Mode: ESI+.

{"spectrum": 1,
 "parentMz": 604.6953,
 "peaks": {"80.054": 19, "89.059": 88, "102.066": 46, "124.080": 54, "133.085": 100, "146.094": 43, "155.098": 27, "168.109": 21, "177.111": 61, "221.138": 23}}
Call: Fragments with one fitting formula: 89.059 C4H9O2+. Possible markers: 89.059 (polyethylene glycol unit). Retention 4.3 min.

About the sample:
Species: Homo sapiens
Instrument: impact
Extract: ethanol-water (9:1)
Material: feces
Clinical group: healthy
Method: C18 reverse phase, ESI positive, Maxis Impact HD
Time: day 2
Dataset: Malawi Legume Study
